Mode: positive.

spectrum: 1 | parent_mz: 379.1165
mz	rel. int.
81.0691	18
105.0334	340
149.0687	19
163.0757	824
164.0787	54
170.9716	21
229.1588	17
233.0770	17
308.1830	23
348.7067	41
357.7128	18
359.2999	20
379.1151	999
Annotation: Ion formula probably C20H20NaO6+. This scan alone may not settle the call. Estimated probability 0.81. tR 5.9 min.
Annotated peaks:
- m/z 105.0334 C7H5O+
- m/z 163.0757 C10H11O2+
- m/z 379.1151 C20H20NaO6+ precursor

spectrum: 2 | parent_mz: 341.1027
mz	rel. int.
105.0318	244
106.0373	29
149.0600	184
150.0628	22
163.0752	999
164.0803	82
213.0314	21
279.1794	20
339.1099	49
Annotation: Ion formula probably C19H17O6+. This scan alone may not settle the call. Estimated probability 0.84. tR 5.9 min.
Annotated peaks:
- m/z 149.0600 C9H9O2+
- m/z 163.0752 C10H11O2+

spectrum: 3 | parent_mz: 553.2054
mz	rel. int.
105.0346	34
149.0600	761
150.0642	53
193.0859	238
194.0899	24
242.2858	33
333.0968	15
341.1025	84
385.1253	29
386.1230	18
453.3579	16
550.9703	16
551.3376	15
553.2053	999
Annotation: Tentatively bis[2-(2-benzoyloxyethoxy)ethyl] hexanedioate, O=C(CCCCC(=O)OCCOCCOC(=O)c1ccccc1)OCCOCCOC(=O)c1ccccc1 (C28H34O10, [M+Na]+). Estimated probability 0.52. tR 5.9 min.
Chance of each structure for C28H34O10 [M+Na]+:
- 0.52 bis[2-(2-benzoyloxyethoxy)ethyl] hexanedioate, O=C(CCCCC(=O)OCCOCCOC(=O)c1ccccc1)OCCOCCOC(=O)c1ccccc1
- 0.48 none of these
Annotated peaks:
- m/z 149.0600 C9H9O2+
- m/z 193.0859 C11H13O3+
- m/z 341.1025 C19H17O6+
- m/z 553.2053 C28H34NaO10+ precursor

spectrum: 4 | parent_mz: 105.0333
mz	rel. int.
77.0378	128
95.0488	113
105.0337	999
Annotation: C7H5O+; most likely C7H4O as [M+H]+. No structure assigned. This scan alone may not settle the call. Estimated probability 0.73. tR 6.0 min.
Annotated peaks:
- m/z 77.0378 C6H5+
- m/z 105.0337 C7H5O+ precursor

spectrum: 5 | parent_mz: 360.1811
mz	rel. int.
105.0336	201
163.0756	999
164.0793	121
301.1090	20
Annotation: Tentatively Di(propylene glycol) dibenzoate, CC(COCC(C)OC(=O)c1ccccc1)OC(=O)c1ccccc1 (C20H22O5, [M+NH4]+). Estimated probability 0.51. tR 6.0 min.
Chance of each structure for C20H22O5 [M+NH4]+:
- 0.51 Di(propylene glycol) dibenzoate, CC(COCC(C)OC(=O)c1ccccc1)OC(=O)c1ccccc1
- 0.14 2-(2-benzoyloxypropoxy)propyl benzoate, CC(COC(=O)c1ccccc1)OCC(C)OC(=O)c1ccccc1
- 0.06 2-(1-benzoyloxypropan-2-yloxy)propyl benzoate, CC(COC(=O)c1ccccc1)OC(C)COC(=O)c1ccccc1
- 0.04 3-(3-benzoyloxypropoxy)propyl benzoate, O=C(OCCCOCCCOC(=O)c1ccccc1)c1ccccc1
- 0.25 none of these
Annotated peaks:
- m/z 105.0336 C7H5O+
- m/z 163.0756 C10H11O2+

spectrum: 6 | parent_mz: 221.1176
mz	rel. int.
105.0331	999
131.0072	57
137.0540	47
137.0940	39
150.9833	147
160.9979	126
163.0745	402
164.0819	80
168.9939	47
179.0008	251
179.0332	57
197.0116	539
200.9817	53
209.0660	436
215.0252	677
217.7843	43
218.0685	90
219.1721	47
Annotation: C13H17O3+; most likely C13H16O3 as [M+H]+. No structure assigned. Some main peaks are unassigned, so the spectrum may be mixed. tR 6.0 min.

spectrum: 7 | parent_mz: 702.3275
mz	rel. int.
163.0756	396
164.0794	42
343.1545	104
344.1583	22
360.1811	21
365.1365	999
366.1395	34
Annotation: [2M+NH4]+ of C20H22O5; a weak lead is Di(propylene glycol) dibenzoate, CC(COCC(C)OC(=O)c1ccccc1)OC(=O)c1ccccc1 or something close to it. This ion alone may not settle the call. Estimated probability 0.66. tR 6.0 min.
Annotated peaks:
- m/z 163.0756 C10H11O2+
- m/z 343.1545 C20H23O5+
- m/z 365.1365 C22H21O5+

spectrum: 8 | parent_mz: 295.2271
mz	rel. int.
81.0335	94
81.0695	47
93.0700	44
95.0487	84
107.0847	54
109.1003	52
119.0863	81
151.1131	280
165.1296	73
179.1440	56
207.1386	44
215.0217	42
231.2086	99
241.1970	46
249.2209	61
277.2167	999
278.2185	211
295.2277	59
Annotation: Probably FA 18:3;O, C18H30O3, as [M+H]+. Estimated probability 0.74. tR 6.0 min.
Annotated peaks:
- m/z 81.0335 C5H5O+
- m/z 81.0695 C6H9+
- m/z 93.0700 C7H9+
- m/z 95.0487 C6H7O+
- m/z 107.0847 C8H11+
- m/z 109.1003 C8H13+
- m/z 119.0863 C9H11+
- m/z 207.1386 C13H19O2+
- m/z 249.2209 C17H29O+
- m/z 277.2167 C18H29O2+
- m/z 295.2277 C18H31O3+ precursor

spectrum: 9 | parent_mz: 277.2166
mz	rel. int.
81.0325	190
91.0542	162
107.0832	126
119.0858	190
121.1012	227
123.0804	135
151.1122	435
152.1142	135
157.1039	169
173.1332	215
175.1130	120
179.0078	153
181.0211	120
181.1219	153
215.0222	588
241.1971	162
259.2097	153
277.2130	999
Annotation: Low-mass fragments fit 173.1332 C13H17+, 151.1122 C10H15O+, 123.0804 C8H11O+, 121.1012 C9H13+, 119.0858 C9H11+, 91.0542 C7H7+. Commonly read as 91.0542 (benzyl or tropylium), though other structures fit. Formula: undetermined. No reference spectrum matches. tR 6.0 min.

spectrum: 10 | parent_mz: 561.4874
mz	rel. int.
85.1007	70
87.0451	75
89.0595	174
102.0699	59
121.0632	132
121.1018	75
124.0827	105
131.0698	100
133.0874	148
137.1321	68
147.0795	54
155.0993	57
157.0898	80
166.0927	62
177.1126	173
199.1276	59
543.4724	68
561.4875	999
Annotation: Ion formula C36H65O4+; adduct and structure open. This scan alone may not settle the call. tR 6.0 min.

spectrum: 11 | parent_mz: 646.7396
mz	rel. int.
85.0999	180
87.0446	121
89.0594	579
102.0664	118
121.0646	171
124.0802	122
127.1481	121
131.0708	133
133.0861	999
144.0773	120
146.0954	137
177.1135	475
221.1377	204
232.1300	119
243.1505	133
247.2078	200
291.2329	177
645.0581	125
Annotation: Low-mass fragments fit 146.0954 C10H12N+, 133.0861 C6H13O3+, 131.0708 C6H11O3+, 127.1481 C9H19+, 89.0594 C4H9O2+, 87.0446 C4H7O2+. Commonly read as 133.0861 (polyethylene glycol unit), 89.0594 (polyethylene glycol unit), though other structures fit. Formula: undetermined. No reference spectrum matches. tR 6.1 min.

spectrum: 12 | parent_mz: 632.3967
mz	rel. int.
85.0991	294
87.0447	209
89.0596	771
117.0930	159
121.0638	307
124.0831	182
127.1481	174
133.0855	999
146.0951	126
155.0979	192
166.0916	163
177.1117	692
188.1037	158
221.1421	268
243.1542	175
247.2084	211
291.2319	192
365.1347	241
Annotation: Low-mass fragments fit 127.1481 C9H19+, 89.0596 C4H9O2+, 87.0447 C4H7O2+. Commonly read as 89.0596 (polyethylene glycol unit), though other structures fit. Formula: undetermined. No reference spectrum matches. tR 6.1 min.

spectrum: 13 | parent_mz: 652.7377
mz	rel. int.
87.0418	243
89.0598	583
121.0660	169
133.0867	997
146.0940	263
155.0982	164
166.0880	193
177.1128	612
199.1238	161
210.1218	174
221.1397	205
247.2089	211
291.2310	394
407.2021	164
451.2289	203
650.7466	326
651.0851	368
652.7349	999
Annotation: Low-mass fragments fit 89.0598 C4H9O2+. Commonly read as 89.0598 (polyethylene glycol unit), though other structures fit. Formula: undetermined. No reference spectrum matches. tR 6.1 min.

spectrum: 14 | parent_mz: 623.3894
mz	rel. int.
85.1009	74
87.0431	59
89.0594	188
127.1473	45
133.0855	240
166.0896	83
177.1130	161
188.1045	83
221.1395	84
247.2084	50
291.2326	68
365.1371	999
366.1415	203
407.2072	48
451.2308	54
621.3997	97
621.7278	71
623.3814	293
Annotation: Low-mass fragments fit 89.0594 C4H9O2+, 87.0431 C4H7O2+, 85.1009 C6H13+. Commonly read as 89.0594 (polyethylene glycol unit), though other structures fit. Formula: undetermined. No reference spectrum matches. tR 6.1 min.

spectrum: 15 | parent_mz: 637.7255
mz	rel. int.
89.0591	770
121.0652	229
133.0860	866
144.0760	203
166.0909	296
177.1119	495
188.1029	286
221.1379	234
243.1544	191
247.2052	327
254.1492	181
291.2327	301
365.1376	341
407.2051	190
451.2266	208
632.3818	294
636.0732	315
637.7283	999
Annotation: Low-mass fragments fit 144.0760 C5H10N3O2+, 133.0860 C6H13O3+, 121.0652 C8H9O+, 89.0591 C4H9O2+. Commonly read as 133.0860 (polyethylene glycol unit), 89.0591 (polyethylene glycol unit), though other structures fit. Formula: undetermined. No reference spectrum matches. tR 6.1 min.

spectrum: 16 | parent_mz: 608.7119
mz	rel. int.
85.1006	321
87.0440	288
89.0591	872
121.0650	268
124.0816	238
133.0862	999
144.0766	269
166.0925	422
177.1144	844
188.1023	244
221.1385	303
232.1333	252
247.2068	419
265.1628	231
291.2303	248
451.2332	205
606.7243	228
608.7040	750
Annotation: Low-mass fragments fit 133.0862 C6H13O3+, 121.0650 C8H9O+, 89.0591 C4H9O2+, 87.0440 C4H7O2+, 85.1006 C6H13+. Commonly read as 133.0862 (polyethylene glycol unit), 89.0591 (polyethylene glycol unit), though other structures fit. Formula: undetermined. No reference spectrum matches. tR 6.1 min.

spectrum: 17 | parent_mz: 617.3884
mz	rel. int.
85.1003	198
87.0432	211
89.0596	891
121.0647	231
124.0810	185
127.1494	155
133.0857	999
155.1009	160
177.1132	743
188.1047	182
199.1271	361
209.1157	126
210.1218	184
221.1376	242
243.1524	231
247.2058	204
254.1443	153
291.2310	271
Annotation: Low-mass fragments fit 89.0596 C4H9O2+, 87.0432 C4H7O2+, 85.1003 C6H13+. Commonly read as 89.0596 (polyethylene glycol unit), though other structures fit. Formula: undetermined. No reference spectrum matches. tR 6.1 min.

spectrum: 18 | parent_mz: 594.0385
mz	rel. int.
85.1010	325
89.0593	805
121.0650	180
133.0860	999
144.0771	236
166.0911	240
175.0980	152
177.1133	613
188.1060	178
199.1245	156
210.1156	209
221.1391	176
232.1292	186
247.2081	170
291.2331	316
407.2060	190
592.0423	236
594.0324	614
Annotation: Low-mass fragments fit 133.0860 C6H13O3+, 121.0650 C8H9O+, 89.0593 C4H9O2+, 85.1010 C6H13+. Commonly read as 133.0860 (polyethylene glycol unit), 89.0593 (polyethylene glycol unit), though other structures fit. Formula: undetermined. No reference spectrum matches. tR 6.1 min.

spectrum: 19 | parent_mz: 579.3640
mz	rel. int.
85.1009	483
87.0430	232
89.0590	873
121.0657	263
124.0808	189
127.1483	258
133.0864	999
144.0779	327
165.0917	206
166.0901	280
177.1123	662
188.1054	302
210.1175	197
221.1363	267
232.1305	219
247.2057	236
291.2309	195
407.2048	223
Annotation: Low-mass fragments fit 165.0917 C10H13O2+, 133.0864 C6H13O3+, 127.1483 C9H19+, 89.0590 C4H9O2+, 87.0430 C4H7O2+, 85.1009 C6H13+. Commonly read as 133.0864 (polyethylene glycol unit), 89.0590 (polyethylene glycol unit), though other structures fit. Formula: undetermined. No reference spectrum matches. tR 6.1 min.

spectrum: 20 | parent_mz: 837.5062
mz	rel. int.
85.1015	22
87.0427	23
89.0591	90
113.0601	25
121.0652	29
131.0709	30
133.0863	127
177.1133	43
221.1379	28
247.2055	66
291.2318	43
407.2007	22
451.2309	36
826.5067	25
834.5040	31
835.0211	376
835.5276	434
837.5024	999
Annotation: Low-mass fragments fit 133.0863 C6H13O3+, 131.0709 C6H11O3+, 121.0652 C8H9O+, 113.0601 C6H9O2+, 89.0591 C4H9O2+, 85.1015 C6H13+. Commonly read as 133.0863 (polyethylene glycol unit), 89.0591 (polyethylene glycol unit), though other structures fit. Formula: undetermined. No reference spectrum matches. tR 6.1 min.

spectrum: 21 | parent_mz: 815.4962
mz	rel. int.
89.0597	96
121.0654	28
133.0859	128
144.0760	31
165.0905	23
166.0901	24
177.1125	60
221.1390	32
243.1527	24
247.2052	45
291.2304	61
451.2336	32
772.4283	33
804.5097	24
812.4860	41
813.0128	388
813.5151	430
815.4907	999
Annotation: Low-mass fragments fit 144.0760 C5H10N3O2+, 133.0859 C6H13O3+, 121.0654 C8H9O+, 89.0597 C4H9O2+. Commonly read as 133.0859 (polyethylene glycol unit), 89.0597 (polyethylene glycol unit), though other structures fit. Formula: undetermined. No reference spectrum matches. tR 6.1 min.

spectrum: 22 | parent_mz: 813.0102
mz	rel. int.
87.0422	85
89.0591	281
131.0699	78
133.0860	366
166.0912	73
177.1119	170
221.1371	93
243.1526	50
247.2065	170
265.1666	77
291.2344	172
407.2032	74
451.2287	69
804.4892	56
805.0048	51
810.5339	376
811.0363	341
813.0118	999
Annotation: Low-mass fragments fit 133.0860 C6H13O3+, 89.0591 C4H9O2+. Commonly read as 133.0860 (polyethylene glycol unit), 89.0591 (polyethylene glycol unit), though other structures fit. Formula: undetermined. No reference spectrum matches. tR 6.1 min.

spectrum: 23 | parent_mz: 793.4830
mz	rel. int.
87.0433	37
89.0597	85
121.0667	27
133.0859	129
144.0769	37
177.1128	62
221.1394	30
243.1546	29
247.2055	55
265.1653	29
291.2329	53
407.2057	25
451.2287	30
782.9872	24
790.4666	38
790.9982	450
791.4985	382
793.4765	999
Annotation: Low-mass fragments fit 133.0859 C6H13O3+, 89.0597 C4H9O2+, 87.0433 C4H7O2+. Commonly read as 133.0859 (polyethylene glycol unit), 89.0597 (polyethylene glycol unit), though other structures fit. Formula: undetermined. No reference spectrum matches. tR 6.1 min.

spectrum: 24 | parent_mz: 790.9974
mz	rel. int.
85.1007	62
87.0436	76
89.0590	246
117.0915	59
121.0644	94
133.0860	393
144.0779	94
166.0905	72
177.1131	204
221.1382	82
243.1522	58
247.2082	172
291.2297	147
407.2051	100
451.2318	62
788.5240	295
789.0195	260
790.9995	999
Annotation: Low-mass fragments fit 133.0860 C6H13O3+, 117.0915 C6H13O2+, 89.0590 C4H9O2+, 87.0436 C4H7O2+, 85.1007 C6H13+. Commonly read as 133.0860 (polyethylene glycol unit), 89.0590 (polyethylene glycol unit), though other structures fit. Formula: undetermined. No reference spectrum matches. tR 6.1 min.

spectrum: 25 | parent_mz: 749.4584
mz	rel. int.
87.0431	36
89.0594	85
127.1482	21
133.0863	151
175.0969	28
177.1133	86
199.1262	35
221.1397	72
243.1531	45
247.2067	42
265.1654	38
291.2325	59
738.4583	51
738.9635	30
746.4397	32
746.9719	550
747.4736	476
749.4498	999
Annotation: Low-mass fragments fit 133.0863 C6H13O3+, 89.0594 C4H9O2+, 87.0431 C4H7O2+. Commonly read as 133.0863 (polyethylene glycol unit), 89.0594 (polyethylene glycol unit), though other structures fit. Formula: undetermined. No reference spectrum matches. tR 6.1 min.

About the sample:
Species: Homo sapiens
Instrument: maXis
Preparation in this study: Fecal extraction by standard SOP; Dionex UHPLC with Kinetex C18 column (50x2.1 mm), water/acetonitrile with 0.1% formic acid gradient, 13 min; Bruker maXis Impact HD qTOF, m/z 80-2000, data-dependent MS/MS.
Material: feces
Study: Danone fermentation study
